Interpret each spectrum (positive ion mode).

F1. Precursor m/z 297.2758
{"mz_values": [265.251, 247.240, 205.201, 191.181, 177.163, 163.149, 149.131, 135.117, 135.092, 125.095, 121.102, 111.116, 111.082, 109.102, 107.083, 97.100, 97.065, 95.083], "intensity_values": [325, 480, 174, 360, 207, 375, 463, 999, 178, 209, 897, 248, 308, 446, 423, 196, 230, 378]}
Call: A weak lead: FA 18:1 methyl ester, C19H36O2, [M+H]+. A better scan would help confirm this. Confidence 0.54. It comes off at 8.4 min.
Fragment ions: 97.065 = C6H9O+ | 97.100 = C7H13+ | 111.116 = C8H15+ | 121.102 = C9H13+ | 125.095 = C8H13O+ | 135.117 = C10H15+ | 247.240 = C18H31+ (loss of CH6O2) | 265.251 = C18H33O+ (loss of CH4O)

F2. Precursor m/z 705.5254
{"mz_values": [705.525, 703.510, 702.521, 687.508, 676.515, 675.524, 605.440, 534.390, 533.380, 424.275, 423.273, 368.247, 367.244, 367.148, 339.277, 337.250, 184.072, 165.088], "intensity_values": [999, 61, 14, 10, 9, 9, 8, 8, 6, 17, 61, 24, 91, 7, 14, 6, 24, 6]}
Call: Best ion formula, uncertain: C40H74NaO8+. Confidence 0.68. It comes off at 8.5 min.
Fragment ions: 165.088 = C8H14NaO2+ | 533.380 = C30H54NaO6+ | 605.440 = C34H62NaO7+ | 705.525 = C40H74NaO8+ precursor

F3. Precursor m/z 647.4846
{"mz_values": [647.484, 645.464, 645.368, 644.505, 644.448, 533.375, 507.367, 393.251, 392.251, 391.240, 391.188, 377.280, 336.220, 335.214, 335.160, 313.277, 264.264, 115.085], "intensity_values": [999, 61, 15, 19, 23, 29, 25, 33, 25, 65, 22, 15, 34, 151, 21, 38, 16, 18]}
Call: Best ion formula, uncertain: C37H68NaO7+. A better scan would help confirm this. It comes off at 8.7 min.

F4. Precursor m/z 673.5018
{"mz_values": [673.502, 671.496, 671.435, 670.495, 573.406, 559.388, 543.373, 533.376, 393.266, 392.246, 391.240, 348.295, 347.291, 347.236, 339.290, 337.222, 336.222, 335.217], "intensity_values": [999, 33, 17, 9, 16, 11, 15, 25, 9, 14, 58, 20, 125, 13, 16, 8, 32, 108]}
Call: Best ion formula, uncertain: C39H70NaO7+. Another ion of the same compound would help confirm this. Confidence 0.56. It comes off at 8.8 min.
Fragment ions: 335.217 = C18H32NaO4+ | 339.290 = C21H39O3+ | 533.376 = C30H54NaO6+ | 673.502 = C39H70NaO7+ precursor

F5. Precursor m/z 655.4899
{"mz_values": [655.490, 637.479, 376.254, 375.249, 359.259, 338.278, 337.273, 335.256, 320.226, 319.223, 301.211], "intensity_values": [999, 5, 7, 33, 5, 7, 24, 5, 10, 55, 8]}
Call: Ion C39H68NaO6+, likely [M+Na]+ of C39H68O6; structure open. Likely class: Glycerolipids. Confidence 0.74. It comes off at 8.8 min.
Fragment ions: 301.211 = C18H30NaO2+ | 319.223 = C18H32NaO3+ | 359.259 = C23H35O3+ | 637.479 = C39H66NaO5+ (loss of H2O) | 655.490 = C39H68NaO6+ precursor

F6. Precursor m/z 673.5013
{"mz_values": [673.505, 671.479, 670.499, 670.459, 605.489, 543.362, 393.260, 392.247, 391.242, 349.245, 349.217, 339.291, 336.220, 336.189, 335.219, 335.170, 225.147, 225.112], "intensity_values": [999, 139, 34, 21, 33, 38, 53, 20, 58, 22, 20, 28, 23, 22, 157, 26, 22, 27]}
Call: Best ion formula, uncertain: C39H70NaO7+. Another ion of the same compound would help confirm this. Confidence 0.67. It comes off at 8.8 min.
Fragment ions: 225.112 = C12H17O4+ | 225.147 = C13H21O3+ | 339.291 = C21H39O3+ | 349.217 = C24H29O2+ | 391.242 = C21H36NaO5+ | 543.362 = C31H52NaO6+ | 673.505 = C39H70NaO7+ precursor

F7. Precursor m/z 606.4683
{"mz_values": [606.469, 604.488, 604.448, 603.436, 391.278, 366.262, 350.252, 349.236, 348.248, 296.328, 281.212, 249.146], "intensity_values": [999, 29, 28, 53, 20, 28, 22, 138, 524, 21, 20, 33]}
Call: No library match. Formula candidates: C36H64NO6+, score 0.18. It comes off at 8.9 min.

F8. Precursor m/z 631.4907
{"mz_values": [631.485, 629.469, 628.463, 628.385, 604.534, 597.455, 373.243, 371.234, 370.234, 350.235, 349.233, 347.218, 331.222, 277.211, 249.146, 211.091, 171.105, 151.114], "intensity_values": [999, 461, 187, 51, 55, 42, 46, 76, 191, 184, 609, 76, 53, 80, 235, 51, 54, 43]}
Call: Ion C37H68NaO6+, likely [M+Na]+ of C37H68O6; structure open. Likely class: Glycerolipids. A better scan would help confirm this. Confidence 0.90. It comes off at 9.0 min.
Fragment ions: 249.146 = C13H22NaO3+ | 277.211 = C16H30NaO2+ | 331.222 = C19H32NaO3+ | 347.218 = C19H32NaO4+ | 349.233 = C19H34NaO4+ | 631.485 = C37H68NaO6+ precursor

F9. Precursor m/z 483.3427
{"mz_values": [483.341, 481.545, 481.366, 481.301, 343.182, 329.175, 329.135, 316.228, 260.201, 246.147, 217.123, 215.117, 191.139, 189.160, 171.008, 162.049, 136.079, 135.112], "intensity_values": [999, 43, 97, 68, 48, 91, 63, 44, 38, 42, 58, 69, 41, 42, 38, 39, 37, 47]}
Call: Best ion formula, uncertain: C26H47N2O6+. Another ion of the same compound would help confirm this. It comes off at 9.0 min.

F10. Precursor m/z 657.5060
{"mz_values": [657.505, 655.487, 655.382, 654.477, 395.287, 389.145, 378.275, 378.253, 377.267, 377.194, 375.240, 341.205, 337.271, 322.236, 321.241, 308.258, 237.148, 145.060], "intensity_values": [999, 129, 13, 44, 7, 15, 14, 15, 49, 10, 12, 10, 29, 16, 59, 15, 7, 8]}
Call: Best ion formula, uncertain: C39H70NaO6+. A better scan would help confirm this. It comes off at 9.0 min.

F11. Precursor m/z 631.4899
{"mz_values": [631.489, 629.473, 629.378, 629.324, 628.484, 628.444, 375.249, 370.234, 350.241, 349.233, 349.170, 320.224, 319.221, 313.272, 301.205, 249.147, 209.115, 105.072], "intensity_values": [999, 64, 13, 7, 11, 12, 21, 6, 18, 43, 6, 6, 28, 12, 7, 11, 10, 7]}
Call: Composition C37H68NaO6+; not identified further. Likely class: Glycerolipids. A better scan would help confirm this. Confidence 0.96. It comes off at 9.0 min.
Fragment ions: 209.115 = C10H18NaO3+ | 313.272 = C19H37O3+ | 319.221 = C18H32NaO3+ | 375.249 = C21H36NaO4+ | 631.489 = C37H68NaO6+ precursor

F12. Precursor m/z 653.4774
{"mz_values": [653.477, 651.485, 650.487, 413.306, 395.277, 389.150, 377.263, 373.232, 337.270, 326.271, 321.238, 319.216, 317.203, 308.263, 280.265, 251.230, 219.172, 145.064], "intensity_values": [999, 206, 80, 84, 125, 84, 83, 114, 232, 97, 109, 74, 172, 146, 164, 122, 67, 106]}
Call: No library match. Formula: undetermined. It comes off at 9.0 min.

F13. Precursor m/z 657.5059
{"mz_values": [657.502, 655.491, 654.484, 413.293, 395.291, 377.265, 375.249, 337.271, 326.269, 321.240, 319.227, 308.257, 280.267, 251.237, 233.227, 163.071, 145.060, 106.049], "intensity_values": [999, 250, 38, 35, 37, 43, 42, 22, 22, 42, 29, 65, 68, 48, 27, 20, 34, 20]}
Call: Best ion formula, uncertain: C39H70NaO6+. A better scan would help confirm this. It comes off at 9.0 min.

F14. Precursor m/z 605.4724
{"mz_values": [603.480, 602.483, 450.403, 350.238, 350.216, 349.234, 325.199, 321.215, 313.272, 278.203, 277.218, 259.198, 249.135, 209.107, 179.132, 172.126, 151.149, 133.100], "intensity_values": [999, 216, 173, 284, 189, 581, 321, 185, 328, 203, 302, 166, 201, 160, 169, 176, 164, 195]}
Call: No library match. Formula: undetermined. Fragments with one fitting formula: 151.149 C11H19+. It comes off at 9.2 min.

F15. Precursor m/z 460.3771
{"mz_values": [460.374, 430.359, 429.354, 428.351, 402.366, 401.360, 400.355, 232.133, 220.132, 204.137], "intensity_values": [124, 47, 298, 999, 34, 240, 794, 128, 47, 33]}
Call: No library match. Formula candidates: C29H50NO3+, score 0.64. Top candidate: [M+H]+ of C29H49NO3. Under C29H50NO3+: fragments: 428.351 C28H46NO2+, 400.355 C27H46NO+, 232.133 C14H18NO2+, 220.132 C13H18NO2+. Precursor loses CH4O to 428.351, C2H4O2 to 400.355. It comes off at 9.2 min.

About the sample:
Source given for the study: animalia
Instrument: maXis
Preparation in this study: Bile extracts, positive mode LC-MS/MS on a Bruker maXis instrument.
Method: positive mode LC-MS/MS, maXis
Material: bile
Study: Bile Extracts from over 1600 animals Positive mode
